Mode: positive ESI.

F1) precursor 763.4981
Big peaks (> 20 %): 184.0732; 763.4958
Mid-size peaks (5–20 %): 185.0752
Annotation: Ion formula probably C40H73N2NaO8P+. This ion alone may not settle the call. Estimated probability 0.54. RT = 8.4 min

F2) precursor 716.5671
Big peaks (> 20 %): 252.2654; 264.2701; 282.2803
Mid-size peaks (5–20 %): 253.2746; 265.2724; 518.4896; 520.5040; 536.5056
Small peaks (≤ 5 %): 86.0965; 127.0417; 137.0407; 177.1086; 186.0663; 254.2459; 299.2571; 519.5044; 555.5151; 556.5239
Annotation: Ion formula C40H78NO9+; adduct and structure open. A better scan would help confirm this. RT = 10.2 min

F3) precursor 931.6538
Big peaks (> 20 %): 466.3288; 467.3337
Mid-size peaks (5–20 %): 294.3159 [C20H40N+]; 312.3248 [C20H42NO+]; 448.3141; 468.3469 [C30H46NO3+]; 546.3710
Small peaks (≤ 5 %): 142.0198; 177.0529; 183.1261; 438.2073; 449.3242; 462.2749; 466.2482; 469.3398; 480.2283; 480.2780
Annotation: Ion formula probably C46H97N2O12P2+. Estimated probability 0.80. RT = 7.4 min

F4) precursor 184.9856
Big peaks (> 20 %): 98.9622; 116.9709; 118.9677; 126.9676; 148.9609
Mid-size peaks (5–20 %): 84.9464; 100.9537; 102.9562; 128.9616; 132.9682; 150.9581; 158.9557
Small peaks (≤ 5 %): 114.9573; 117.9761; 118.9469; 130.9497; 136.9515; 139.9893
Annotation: Reads as inorganic or metal-containing ion. Estimated probability 0.80. RT = 13.6 min

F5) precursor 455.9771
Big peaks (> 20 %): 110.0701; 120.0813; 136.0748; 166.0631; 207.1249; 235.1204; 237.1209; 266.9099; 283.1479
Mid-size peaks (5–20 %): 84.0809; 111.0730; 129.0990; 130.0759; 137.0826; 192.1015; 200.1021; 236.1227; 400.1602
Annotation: Low-mass fragments fit 84.0809 C5H10N+. RT = 13.7 min

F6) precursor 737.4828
Big peaks (> 20 %): 184.0738; 737.4811 [C38H71N2NaO8P+ (precursor)]
Mid-size peaks (5–20 %): 185.0821; 640.4260; 693.4556 [C36H67N2NaO7P+ loss of C2H4O]
Small peaks (≤ 5 %): 86.0969 [C5H12N+]; 104.1008; 239.1482; 263.1888; 285.1180; 353.3165; 398.3583; 403.2946; 447.3539 [C25H48N2NaO3+]; 550.3869; 641.4454 [C38H62N2O4P+ loss of H9NaO4]; 693.5110; 735.5814
Annotation: Ion formula probably C38H71N2NaO8P+. This ion alone may not settle the call. Estimated probability 0.59. RT = 8.2 min

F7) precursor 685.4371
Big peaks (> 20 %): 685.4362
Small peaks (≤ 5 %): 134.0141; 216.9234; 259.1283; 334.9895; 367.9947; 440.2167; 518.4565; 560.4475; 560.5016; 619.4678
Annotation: Ion formula probably C42H63NaO4P+. This ion alone may not settle the call. RT = 11.7 min

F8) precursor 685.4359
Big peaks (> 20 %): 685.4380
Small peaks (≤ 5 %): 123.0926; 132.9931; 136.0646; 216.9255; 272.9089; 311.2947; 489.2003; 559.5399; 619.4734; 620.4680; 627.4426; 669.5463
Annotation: Ion formula probably C42H63NaO4P+. This ion alone may not settle the call. RT = 11.6 min

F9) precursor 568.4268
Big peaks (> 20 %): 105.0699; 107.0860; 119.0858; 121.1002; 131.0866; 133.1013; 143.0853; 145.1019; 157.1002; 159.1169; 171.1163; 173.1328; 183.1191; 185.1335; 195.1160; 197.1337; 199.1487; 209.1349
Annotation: Low-mass fragments fit 173.1328 C13H17+, 171.1163 C13H15+, 159.1169 C12H15+, 157.1002 C12H13+, 143.0853 C11H11+, 133.1013 C10H13+, 119.0858 C9H11+, 107.0860 C8H11+, 105.0699 C8H9+. RT = 9.4 min

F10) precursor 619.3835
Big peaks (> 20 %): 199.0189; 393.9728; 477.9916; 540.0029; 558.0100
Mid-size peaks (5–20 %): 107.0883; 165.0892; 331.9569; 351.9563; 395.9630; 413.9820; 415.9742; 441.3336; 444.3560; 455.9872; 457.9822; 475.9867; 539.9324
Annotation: Ion formula probably C33H56NaO9+. This ion alone may not settle the call. Much of the strong signal is not assigned to this ion. RT = 7.7 min

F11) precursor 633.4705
Big peaks (> 20 %): 337.2348 [C18H34NaO4+]
Mid-size peaks (5–20 %): 319.2248; 338.2387; 633.4660 [C36H66NaO7+ (precursor)]
Small peaks (≤ 5 %): 119.0843; 161.1001; 269.1629; 319.1853; 320.2281; 339.2448; 631.4187
Annotation: Ion formula probably C36H66NaO7+. Estimated probability 0.71. RT = 8.0 min.
Ranked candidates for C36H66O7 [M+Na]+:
  CCCCCC=CCC(O)C(O)CCCCCCCC(=O)OC(CCCCCCCC(=O)O)C(O)CC=CCCCCC (in silico), p=0.06
  CCCCCC=CCC(O)C(O)CCCCCCCC(=O)OC(CC=CCCCCC)C(O)CCCCCCCC(=O)O (in silico), p=0.03
  CCCCCCC(O)CC=CCCCCCCC(O)C(=O)OC(CCCCCCC=CCC(O)CCCCCC)C(=O)O (in silico), p=0.03
  something else, p=0.88

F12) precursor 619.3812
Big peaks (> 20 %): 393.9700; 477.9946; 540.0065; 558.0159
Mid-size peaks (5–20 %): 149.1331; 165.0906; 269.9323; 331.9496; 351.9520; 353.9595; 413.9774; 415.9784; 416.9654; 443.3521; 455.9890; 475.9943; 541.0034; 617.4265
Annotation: Ion formula probably C33H56NaO9+. This ion alone may not settle the call. Much of the strong signal is not assigned to this ion. RT = 7.6 min

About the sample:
Organism or sample type: Mus musculus
MS platform: maXis
Preparation in this study: Frozen tissue extracted with methanol-water (7:3), sulfadimethoxine internal standard; reverse phase C18 LC, ESI positive, maXis Impact HD QTOF.
Health: healthy
Method: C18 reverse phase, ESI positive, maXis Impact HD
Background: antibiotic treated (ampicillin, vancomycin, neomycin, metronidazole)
Material: caecum
Extract: methanol-water (7:3)
Treatment: vehicle gavage
Project: Antibiotic Mice All Tissue
MassIVE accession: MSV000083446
